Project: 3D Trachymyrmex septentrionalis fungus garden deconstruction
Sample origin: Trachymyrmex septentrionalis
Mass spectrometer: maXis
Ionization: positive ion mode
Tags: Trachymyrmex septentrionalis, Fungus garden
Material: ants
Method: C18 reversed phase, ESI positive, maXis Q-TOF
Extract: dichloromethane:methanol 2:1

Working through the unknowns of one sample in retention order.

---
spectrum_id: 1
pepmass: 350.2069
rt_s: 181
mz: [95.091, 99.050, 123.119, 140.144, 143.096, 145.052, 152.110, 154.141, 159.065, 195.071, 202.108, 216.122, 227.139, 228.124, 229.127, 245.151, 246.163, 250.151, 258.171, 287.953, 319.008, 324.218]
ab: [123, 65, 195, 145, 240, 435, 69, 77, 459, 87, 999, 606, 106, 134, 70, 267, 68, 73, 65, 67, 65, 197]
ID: Small ions: 140.144 C9H18N+. Ranked ion formulas (unconfirmed): C18H28N3O4+ (score 0.36, explains 55%).

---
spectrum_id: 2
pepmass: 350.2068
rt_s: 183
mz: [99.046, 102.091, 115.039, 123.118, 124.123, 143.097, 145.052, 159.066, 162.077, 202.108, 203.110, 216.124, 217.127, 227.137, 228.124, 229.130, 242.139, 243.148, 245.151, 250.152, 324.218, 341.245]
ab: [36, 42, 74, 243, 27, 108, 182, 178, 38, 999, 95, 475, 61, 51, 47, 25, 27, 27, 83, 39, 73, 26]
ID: Small ions: 115.039 C5H7O3+. Ranked ion formulas (unconfirmed): C18H28N3O4+ (score 0.39, explains 63%).

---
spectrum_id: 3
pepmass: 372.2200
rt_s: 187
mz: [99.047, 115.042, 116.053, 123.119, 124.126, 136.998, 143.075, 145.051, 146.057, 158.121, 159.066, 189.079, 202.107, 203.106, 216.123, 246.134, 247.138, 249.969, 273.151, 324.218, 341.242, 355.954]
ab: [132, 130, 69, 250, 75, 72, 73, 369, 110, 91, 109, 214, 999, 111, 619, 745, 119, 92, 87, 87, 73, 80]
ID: Small ions: 145.051 C7H5N4+.

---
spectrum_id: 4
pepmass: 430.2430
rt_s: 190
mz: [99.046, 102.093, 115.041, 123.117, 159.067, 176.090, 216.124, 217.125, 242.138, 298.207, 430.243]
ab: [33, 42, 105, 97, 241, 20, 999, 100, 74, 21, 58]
ann: [null, null, null, "C9H15+", null, null, "C10H18NO4+", null, "C12H20NO4+ loss of C9H16O4", null, "C21H36NO8+ (precursor)"]
ID: [M+H]+ of C21H35NO8; best candidate, uncertain: COC(=O)CCC(=O)OCCN1C(C)(C)CC(OC(=O)CCC(=O)OC)CC1(C)C. A better scan would help confirm this.
Ranked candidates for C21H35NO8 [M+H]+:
COC(=O)CCC(=O)OCCN1C(C)(C)CC(OC(=O)CCC(=O)OC)CC1(C)C 62%
other 38%

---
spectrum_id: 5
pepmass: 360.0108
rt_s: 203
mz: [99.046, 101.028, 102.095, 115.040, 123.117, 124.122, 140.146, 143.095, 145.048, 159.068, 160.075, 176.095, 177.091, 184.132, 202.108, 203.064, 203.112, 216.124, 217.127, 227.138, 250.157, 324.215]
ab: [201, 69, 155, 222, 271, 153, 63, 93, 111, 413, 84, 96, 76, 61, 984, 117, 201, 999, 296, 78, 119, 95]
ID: Small ions: 123.117 C9H15+, 115.040 C5H7O3+.

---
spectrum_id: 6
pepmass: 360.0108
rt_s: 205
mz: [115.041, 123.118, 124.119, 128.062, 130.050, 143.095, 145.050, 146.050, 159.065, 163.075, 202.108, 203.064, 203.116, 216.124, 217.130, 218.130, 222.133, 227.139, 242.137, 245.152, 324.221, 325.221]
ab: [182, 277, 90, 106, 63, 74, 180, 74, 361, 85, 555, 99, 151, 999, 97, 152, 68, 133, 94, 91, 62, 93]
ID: Small ions: 130.050 C5H8NO3+, 123.118 C9H15+.

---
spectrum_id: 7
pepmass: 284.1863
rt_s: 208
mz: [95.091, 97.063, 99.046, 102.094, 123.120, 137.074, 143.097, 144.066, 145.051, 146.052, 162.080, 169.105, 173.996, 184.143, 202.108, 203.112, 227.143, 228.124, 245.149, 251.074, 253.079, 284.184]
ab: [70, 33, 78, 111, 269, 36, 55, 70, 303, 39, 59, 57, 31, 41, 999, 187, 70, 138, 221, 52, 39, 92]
ann: [null, null, null, null, null, null, null, "C6H10NO3+ loss of C9H16O", null, null, null, null, null, null, "C9H16NO4+ loss of C6H10", null, null, "C11H18NO4+ loss of C4H8", null, null, null, "C15H26NO4+ (precursor)"]
ID: Composition C15H26NO4+; not identified further. A better scan would help confirm this.

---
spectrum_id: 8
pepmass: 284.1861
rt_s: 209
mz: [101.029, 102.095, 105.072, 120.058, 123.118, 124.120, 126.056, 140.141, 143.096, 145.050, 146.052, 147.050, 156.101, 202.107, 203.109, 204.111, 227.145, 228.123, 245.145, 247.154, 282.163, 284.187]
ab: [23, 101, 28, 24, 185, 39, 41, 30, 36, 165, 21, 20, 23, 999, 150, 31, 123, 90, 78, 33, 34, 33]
ann: [null, null, null, null, "C9H15+ loss of C6H11NO4", null, null, null, null, "C6H9O4+ loss of C9H17N", null, null, null, "C9H16NO4+ loss of C6H10", null, null, null, "C11H18NO4+ loss of C4H8", null, null, null, "C15H26NO4+ (precursor)"]
ID: Composition C15H26NO4+; not identified further. A better scan would help confirm this.

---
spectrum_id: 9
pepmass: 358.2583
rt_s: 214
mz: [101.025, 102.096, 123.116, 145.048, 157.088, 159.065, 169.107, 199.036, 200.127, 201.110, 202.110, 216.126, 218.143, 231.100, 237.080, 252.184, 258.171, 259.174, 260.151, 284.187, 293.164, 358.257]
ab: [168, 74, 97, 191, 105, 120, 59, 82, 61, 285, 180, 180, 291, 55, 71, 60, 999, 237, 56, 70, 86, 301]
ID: Best ion formula, uncertain: C19H36NO5+. A better scan would help confirm this.

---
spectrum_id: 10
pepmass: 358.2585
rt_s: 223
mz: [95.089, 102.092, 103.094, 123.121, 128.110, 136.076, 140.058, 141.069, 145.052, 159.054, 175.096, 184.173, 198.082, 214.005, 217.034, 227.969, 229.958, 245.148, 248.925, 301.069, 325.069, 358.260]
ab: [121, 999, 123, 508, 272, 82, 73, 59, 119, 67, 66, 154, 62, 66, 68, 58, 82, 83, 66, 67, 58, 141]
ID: Best ion formula, uncertain: C19H36NO5+.

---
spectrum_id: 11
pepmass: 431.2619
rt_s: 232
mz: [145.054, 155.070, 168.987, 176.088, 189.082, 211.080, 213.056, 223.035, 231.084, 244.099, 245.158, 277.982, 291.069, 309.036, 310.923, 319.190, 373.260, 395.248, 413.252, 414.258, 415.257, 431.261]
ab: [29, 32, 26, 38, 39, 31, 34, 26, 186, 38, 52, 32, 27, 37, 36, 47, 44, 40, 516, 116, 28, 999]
ann: [null, "C8H11O3+", null, null, null, null, null, null, "C8H16NaO6+", null, null, null, null, null, null, null, "C20H37O6+ loss of H3NaO2", null, "C20H38NaO7+ loss of H2O", null, null, "C20H40NaO8+ (precursor)"]
ID: Likely formula C20H40O8 ([M+Na]+, ion C20H40NaO8+). A better scan would help confirm this.

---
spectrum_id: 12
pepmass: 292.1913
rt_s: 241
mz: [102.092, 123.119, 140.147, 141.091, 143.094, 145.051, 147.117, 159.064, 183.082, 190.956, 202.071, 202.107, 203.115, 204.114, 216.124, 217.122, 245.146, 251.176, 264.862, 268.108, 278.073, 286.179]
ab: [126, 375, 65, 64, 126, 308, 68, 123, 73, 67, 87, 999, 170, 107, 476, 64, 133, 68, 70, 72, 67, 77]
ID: Small ions: 147.117 C11H15+, 141.091 C8H13O2+, 102.092 C5H12NO+.

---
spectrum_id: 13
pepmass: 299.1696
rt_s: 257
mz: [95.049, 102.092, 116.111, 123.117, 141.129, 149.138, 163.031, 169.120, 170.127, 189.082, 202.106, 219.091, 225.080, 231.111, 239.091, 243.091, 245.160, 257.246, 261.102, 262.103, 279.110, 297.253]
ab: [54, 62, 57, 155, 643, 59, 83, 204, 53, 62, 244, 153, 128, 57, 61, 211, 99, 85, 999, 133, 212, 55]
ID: Small ions: 123.117 C9H15+, 102.092 C5H12NO+.

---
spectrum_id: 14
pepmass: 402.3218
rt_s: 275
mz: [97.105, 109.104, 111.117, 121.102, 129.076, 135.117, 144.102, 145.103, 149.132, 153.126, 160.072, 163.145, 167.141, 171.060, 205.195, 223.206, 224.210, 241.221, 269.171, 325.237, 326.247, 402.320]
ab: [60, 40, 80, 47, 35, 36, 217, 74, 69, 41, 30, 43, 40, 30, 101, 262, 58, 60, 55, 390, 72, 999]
ann: [null, null, "C8H15+", "C9H13+", null, "C10H15+", "C7H14NO2+", null, "C11H17+", null, null, null, null, null, "C15H25+ loss of C7H19NO5", "C15H27O+ loss of C7H17NO4", null, null, null, "C19H33O4+ loss of C3H11NO", null, "C22H44NO5+ (precursor)"]
ID: Likely the lipid CAR 15:0;O (C22H43NO5, [M+H]+).

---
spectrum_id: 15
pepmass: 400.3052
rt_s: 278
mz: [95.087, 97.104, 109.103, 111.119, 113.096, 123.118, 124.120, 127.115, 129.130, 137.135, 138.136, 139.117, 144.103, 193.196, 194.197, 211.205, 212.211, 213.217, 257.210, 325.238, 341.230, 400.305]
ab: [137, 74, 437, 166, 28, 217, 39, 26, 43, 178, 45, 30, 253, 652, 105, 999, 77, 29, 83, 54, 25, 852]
ann: [null, null, null, null, null, null, null, null, null, null, null, null, "C7H14NO2+", "C14H25+", null, "C14H27O+ loss of C8H15NO4", null, null, null, "C19H33O4+ loss of C3H9NO", null, "C22H42NO5+ (precursor)"]
ID: Best ion formula, uncertain: C22H42NO5+.

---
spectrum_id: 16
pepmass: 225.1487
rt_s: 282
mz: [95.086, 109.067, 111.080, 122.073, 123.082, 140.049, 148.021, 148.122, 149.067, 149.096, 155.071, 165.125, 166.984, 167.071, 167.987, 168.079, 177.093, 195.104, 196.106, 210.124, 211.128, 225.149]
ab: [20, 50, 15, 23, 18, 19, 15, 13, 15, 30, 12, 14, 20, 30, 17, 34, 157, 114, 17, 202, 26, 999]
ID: Composition C13H21O3+; not identified further. A better scan would help confirm this.

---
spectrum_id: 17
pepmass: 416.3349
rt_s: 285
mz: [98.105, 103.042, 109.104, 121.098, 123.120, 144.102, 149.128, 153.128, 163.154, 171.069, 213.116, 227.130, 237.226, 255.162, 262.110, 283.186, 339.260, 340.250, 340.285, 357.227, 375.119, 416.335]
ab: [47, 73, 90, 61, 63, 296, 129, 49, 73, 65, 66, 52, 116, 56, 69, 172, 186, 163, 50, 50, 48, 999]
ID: Best ion formula, uncertain: C23H46NO5+. A better scan would help confirm this.

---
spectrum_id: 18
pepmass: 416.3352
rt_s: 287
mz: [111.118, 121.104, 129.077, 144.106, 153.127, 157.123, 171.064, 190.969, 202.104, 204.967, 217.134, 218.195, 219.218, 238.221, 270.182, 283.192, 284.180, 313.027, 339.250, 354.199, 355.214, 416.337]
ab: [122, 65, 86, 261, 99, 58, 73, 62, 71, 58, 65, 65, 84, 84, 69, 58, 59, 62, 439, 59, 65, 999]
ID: Best ion formula, uncertain: C23H46NO5+. A better scan would help confirm this.

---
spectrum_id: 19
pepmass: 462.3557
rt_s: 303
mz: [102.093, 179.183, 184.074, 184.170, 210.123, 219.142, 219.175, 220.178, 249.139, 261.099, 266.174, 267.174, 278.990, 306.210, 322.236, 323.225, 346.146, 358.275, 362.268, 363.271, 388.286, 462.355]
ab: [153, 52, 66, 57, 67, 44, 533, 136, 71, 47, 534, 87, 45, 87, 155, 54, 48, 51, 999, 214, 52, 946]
ann: [null, null, null, "C11H22NO+", null, null, "C15H23O+", null, null, null, "C15H24NO3+ loss of C13H24O", null, null, null, null, null, null, "C23H36NO2+ loss of C5H12O2", "C22H36NO3+ loss of C6H12O", null, "C24H38NO3+ loss of C4H10O", "C28H48NO4+ (precursor)"]
ID: Best ion formula, uncertain: C28H48NO4+. A better scan would help confirm this.

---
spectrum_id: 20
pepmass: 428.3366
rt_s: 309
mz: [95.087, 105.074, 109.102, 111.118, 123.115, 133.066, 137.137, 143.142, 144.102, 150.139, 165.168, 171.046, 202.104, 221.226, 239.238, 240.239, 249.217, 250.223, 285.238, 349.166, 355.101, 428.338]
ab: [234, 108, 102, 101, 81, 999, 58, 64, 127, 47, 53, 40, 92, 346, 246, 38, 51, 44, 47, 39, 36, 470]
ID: Small ions: 144.102 C7H14NO2+, 109.102 C8H13+.

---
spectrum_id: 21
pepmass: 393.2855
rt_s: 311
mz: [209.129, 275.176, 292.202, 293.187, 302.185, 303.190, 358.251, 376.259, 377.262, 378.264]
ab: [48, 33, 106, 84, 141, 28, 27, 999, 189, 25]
ann: ["C11H17N2O2+ loss of C10H20N2O", null, "C16H26N3O2+ loss of C5H11NO", "C16H25N2O3+ loss of C5H12N2", null, null, null, "C21H34N3O3+ loss of NH3", null, null]
ID: [M+NH4]+ of C21H33N3O3; best candidate, uncertain: CC(C)(C)C(=O)Nc1cc(NC(=O)C(C)(C)C)cc(NC(=O)C(C)(C)C)c1.
Ranked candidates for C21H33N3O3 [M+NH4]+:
CC(C)(C)C(=O)Nc1cc(NC(=O)C(C)(C)C)cc(NC(=O)C(C)(C)C)c1 67%
N-[3,5-bis(2-methylbutanoylamino)phenyl]-2-methylbutanamide, CCC(C)C(=O)Nc1cc(NC(=O)C(C)CC)cc(NC(=O)C(C)CC)c1 5%
other 28%

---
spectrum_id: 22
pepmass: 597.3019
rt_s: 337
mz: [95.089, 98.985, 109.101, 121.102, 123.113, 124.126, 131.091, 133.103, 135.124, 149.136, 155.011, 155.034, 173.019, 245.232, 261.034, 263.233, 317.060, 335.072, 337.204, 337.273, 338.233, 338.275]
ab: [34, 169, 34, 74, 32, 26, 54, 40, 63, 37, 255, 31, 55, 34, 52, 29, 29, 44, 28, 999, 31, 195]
ann: [null, "H4O4P+", null, "C9H13+", null, null, null, null, null, null, "C3H8O5P+", null, null, null, null, null, null, null, null, "C21H37O3+", null, null]
ID: Tentatively the lipid LPI 18:2 (C27H49O12P, [M+H]+).
